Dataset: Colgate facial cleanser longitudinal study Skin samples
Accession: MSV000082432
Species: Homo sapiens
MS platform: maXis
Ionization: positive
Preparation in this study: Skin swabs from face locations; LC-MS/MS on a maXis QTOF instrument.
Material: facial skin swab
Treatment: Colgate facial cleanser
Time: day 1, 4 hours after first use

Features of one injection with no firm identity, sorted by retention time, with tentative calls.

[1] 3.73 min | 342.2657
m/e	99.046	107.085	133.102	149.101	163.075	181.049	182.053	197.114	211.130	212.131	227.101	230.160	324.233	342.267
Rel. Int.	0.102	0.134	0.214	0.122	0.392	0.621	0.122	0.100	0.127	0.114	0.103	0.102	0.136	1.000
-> Fragments with one fitting formula: 133.102 C10H13+. No formula scored well. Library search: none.

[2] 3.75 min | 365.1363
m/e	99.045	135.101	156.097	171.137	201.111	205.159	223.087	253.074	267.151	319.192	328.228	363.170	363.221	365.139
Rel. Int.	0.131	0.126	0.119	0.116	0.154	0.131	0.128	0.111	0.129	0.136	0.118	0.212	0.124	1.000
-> Fragments with one fitting formula: 135.101 C6H15O3+. No formula scored well. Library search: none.

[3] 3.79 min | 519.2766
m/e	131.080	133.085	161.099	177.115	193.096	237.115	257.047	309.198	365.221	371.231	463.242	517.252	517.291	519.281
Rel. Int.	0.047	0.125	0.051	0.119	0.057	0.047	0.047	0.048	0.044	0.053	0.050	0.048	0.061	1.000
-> The ion is C25H43O11+. This scan alone may not settle the call.

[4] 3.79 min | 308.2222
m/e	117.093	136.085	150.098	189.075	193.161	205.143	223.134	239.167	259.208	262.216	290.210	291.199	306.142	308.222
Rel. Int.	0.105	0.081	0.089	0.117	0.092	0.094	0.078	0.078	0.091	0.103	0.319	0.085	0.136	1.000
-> C18H30NO3+; most likely C18H29NO3 as [M+H]+. No structure assigned.

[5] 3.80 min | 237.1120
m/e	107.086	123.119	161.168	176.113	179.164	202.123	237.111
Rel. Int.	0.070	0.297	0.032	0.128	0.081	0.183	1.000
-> Ion formula probably C13H17O4+. This scan alone may not settle the call.

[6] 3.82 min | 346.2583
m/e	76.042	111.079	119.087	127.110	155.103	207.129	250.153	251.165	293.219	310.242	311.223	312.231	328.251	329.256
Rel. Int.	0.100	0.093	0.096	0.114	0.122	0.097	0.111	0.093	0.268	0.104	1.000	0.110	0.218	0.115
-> Ion formula probably C18H36NO5+. Estimated probability 0.60.
Fragment ions: m/z 251.165 C15H23O3+ loss of C3H13NO2; m/z 311.223 C18H31O4+ loss of H2O + NH3; m/z 328.251 C18H34NO4+ loss of H2O

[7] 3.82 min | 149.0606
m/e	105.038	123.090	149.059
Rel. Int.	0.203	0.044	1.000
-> Ion formula probably C9H9O2+. May be an in-source fragment.

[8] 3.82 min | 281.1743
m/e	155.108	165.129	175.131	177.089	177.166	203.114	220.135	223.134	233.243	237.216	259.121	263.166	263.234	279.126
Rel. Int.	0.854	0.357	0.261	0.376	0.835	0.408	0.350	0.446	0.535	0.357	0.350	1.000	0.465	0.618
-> The ion is C16H25O4+.

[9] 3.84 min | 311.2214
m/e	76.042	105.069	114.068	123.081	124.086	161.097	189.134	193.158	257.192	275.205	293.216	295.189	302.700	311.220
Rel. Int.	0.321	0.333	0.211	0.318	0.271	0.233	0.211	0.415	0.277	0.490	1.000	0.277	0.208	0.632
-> C18H31O4+; most likely C18H30O4 as [M+H]+. No structure assigned.

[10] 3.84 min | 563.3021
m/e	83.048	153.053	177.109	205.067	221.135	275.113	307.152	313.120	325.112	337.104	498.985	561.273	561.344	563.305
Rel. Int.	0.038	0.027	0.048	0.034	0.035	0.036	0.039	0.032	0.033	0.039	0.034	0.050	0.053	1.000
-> Ion formula probably C27H47O12+. This scan alone may not settle the call.

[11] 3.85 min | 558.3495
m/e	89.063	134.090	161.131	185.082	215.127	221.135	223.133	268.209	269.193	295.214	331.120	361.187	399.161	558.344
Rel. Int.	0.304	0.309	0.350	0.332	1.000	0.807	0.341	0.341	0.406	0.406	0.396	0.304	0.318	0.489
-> The ion is C25H52NO12+. This scan alone may not settle the call. Much of the strong signal is not assigned to this ion.

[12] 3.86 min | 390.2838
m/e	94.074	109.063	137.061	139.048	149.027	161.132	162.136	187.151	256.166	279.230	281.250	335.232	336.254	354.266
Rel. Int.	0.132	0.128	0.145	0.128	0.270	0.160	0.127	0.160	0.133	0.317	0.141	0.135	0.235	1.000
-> Ion formula probably C20H40NO6+. This scan alone may not settle the call. Estimated probability 0.80.
Chance of each structure for C20H39NO6 [M+H]+: sphingofungin B, CCCCCCC(O)CCCCCCC=CC(O)C(O)C(O)C(N)C(=O)O: 0.10; none of these: 0.90
Fragment ions: m/z 137.061 C8H9O2+; m/z 161.132 C12H17+; m/z 279.230 C18H31O2+; m/z 336.254 C20H34NO3+ loss of 3 H2O; m/z 354.266 C20H36NO4+ loss of 2 H2O

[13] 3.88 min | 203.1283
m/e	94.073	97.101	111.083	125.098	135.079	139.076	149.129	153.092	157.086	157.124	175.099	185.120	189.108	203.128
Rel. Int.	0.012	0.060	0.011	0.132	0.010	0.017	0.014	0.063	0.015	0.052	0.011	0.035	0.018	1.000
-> C10H19O4+; most likely C10H18O4 as [M+H]+. No structure assigned. This scan alone may not settle the call. Estimated probability 0.91.
Chance of each structure for C10H18O4 [M+H]+: COC(=O)CCCCCCCC(=O)O: 0.41; Sebacic acid, O=C(O)CCCCCCCCC(=O)O: 0.19; none of these: 0.40
Fragment ions: m/z 97.101 C7H13+; m/z 139.076 C8H11O2+ loss of C2H8O2; m/z 153.092 C9H13O2+ loss of CH6O2; m/z 157.086 C8H13O3+ loss of C2H6O; m/z 157.124 C9H17O2+ loss of CH2O2; m/z 203.128 C10H19O4+ precursor

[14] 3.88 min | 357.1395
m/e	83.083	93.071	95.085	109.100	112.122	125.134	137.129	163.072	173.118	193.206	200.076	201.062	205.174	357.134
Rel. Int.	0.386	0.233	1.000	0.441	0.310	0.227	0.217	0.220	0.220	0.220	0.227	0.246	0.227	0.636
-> Fragments with one fitting formula: 95.085 C7H11+, 93.071 C7H9+. No formula scored well. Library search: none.

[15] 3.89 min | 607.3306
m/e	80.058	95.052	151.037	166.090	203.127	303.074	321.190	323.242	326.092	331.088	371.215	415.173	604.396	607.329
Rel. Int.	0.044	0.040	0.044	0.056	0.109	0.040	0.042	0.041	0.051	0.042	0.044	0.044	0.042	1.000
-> Ion formula probably C27H52NaO13+. Another ion of the same compound would help confirm this.

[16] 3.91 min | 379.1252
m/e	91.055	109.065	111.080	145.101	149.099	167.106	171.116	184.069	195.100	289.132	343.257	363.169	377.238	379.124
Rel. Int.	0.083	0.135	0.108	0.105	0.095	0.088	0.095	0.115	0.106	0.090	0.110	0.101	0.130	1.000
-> Fragments with one fitting formula: 145.101 C11H13+, 91.055 C7H7+. Commonly read as 91.055 (benzyl or tropylium), though other structures fit. No formula scored well. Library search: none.

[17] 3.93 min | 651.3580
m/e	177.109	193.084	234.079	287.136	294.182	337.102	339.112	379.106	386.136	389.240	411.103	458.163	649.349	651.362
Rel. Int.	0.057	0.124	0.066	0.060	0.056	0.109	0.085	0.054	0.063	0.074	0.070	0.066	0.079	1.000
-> Ion formula probably C29H56NaO14+. Another ion of the same compound would help confirm this.

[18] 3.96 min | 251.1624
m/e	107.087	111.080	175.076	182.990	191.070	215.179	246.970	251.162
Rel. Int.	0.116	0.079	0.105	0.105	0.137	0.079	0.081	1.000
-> Ion formula probably C13H24NaO3+. This scan alone may not settle the call.

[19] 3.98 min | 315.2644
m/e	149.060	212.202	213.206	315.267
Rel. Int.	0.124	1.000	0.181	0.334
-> [M+H]+ of C17H34N2O3; best candidate, uncertain: 2-[3-(decanoylamino)propyl-dimethylazaniumyl]acetate, CCCCCCCCCC(=O)NCCC[N+](C)(C)CC(=O)[O-]. Estimated probability 0.53.
Chance of each structure for C17H34N2O3 [M+H]+: 2-[3-(decanoylamino)propyl-dimethylazaniumyl]acetate, CCCCCCCCCC(=O)NCCC[N+](C)(C)CC(=O)[O-]: 0.53; none of these: 0.47
Fragment ions: m/z 149.060 C9H9O2+; m/z 212.202 C13H26NO+; m/z 315.267 C17H35N2O3+ precursor

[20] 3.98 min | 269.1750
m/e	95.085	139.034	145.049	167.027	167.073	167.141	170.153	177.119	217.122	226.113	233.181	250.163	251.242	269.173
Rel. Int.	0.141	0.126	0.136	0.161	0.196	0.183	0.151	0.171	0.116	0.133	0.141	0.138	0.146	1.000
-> The ion is C15H25O4+. This scan alone may not settle the call.

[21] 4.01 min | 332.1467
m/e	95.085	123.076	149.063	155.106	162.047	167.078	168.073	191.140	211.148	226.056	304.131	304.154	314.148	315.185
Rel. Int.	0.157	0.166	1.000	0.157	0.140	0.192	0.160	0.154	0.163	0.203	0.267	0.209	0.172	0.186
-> Ion formula probably C18H22NO5+. This scan alone may not settle the call.

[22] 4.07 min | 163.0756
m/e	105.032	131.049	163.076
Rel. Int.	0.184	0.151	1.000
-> Ion formula probably C10H11O2+. This scan alone may not settle the call.

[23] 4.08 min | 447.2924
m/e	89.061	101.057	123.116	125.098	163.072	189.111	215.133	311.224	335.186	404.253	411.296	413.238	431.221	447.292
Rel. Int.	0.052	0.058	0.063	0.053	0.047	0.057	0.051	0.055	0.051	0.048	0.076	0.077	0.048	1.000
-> Ion formula probably C21H44NaO8+. Another ion of the same compound would help confirm this.

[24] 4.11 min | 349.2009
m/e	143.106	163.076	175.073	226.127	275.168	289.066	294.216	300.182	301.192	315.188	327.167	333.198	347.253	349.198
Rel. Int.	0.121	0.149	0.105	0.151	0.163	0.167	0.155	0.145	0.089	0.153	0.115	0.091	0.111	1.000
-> Ion formula probably C20H29O5+. This scan alone may not settle the call.

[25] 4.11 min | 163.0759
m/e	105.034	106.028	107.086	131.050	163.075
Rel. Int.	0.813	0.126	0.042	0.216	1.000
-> C10H11O2+; most likely C10H10O2 as [M+H]+. No structure assigned. Estimated probability 0.86.
Chance of each structure for C10H10O2 [M+H]+: Allyl benzoate, C=CCOC(=O)c1ccccc1: 0.17; Benzoylacetone, CC(=O)CC(=O)c1ccccc1: 0.07; 1-(7-methoxycyclohepta-1,3,4,6-tetraen-1-yl)ethanone, COC1=CC=C=CC=C1C(C)=O: 0.05; none of these: 0.71
Fragment ions: m/z 105.034 C7H5O+ loss of C3H6O; m/z 107.086 C8H11+ loss of C2O2; m/z 131.050 C9H7O+ loss of CH4O; m/z 163.075 C10H11O2+ precursor

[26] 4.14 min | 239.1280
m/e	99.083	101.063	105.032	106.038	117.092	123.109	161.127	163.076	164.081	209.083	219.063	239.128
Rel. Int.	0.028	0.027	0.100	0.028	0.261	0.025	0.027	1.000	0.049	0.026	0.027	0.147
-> C13H19O4+; most likely C13H18O4 as [M+H]+. No structure assigned. This scan alone may not settle the call. Estimated probability 0.84.
Chance of each structure for C13H18O4 [M+H]+: 1-(2-hydroxypropoxy)propan-2-yl benzoate, CC(O)COCC(C)OC(=O)c1ccccc1: 0.29; 1-(1-hydroxypropan-2-yloxy)propan-2-yl benzoate, CC(CO)OCC(C)OC(=O)c1ccccc1: 0.06; none of these: 0.65
Fragment ions: m/z 117.092 C6H13O2+; m/z 163.076 C10H11O2+ loss of C3H8O2; m/z 239.128 C13H19O4+ precursor

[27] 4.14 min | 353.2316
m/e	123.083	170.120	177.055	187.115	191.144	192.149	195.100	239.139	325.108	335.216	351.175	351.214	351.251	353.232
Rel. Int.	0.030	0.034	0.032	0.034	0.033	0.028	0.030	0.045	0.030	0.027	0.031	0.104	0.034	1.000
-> Ion formula probably C20H33O5+. This scan alone may not settle the call.

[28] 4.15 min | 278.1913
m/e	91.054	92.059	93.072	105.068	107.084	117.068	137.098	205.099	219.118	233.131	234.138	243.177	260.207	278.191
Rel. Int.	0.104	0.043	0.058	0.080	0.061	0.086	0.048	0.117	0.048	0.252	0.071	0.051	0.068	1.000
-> The ion is C20H24N+. This scan alone may not settle the call.

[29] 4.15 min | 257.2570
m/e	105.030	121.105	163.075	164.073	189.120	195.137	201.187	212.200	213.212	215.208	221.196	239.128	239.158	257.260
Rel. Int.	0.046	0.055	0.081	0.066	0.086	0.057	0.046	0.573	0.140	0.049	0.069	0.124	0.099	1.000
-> Ion formula probably C15H33N2O+. This scan alone may not settle the call.
